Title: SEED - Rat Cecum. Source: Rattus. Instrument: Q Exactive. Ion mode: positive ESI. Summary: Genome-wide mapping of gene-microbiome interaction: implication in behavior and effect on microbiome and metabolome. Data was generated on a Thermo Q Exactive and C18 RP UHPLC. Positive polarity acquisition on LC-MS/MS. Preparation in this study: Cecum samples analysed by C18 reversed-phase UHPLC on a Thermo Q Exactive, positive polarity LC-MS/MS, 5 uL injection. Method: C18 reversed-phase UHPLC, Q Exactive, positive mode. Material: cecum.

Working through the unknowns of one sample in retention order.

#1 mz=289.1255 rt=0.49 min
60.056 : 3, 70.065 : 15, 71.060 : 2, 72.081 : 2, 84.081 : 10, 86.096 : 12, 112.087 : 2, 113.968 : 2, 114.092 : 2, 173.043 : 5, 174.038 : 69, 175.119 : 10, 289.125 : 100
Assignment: Low-mass fragments fit 86.096 C5H12N+, 84.081 C5H10N+, 70.065 C4H8N+. Commonly read as 86.096 (leucine or isoleucine immonium), 70.065 (proline immonium), though other structures fit.

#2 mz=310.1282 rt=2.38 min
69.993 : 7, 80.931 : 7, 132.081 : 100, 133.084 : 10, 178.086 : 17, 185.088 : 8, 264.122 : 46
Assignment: Neutral losses: CH2O2 to 264.122, C5H8O4 to 178.086. Formula candidates: C15H20NO6+ (65% of fragment height). Top candidate: [M+H]+ of C15H19NO6. Assuming C15H20NO6+: peaks explained: 264.122 C14H18NO4+, 178.086 C10H12NO2+, 132.081 C9H10N+.

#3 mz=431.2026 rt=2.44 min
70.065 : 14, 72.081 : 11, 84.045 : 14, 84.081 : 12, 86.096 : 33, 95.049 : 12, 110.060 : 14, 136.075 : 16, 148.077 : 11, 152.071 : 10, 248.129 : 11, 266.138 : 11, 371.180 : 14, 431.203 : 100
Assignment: Low-mass fragments fit 152.071 C8H10NO2+, 136.075 C8H10NO+, 110.060 C6H8NO+, 95.049 C6H7O+, 86.096 C5H12N+, 84.081 C5H10N+, 84.045 C4H6NO+, 72.081 C4H10N+, 70.065 C4H8N+. Commonly read as 136.075 (tyrosine immonium), 86.096 (leucine or isoleucine immonium), 84.081 (lysine or pipecolate immonium), though other structures fit.

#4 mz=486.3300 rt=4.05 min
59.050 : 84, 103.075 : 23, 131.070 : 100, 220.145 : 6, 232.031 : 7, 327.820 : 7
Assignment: Low-mass fragments fit 131.070 C6H11O3+, 103.075 C5H11O2+, 59.050 C3H7O+.

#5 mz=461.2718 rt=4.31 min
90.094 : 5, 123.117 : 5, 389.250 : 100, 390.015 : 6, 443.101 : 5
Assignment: Formula candidates: C21H42NaO9+ (64% of fragment height).
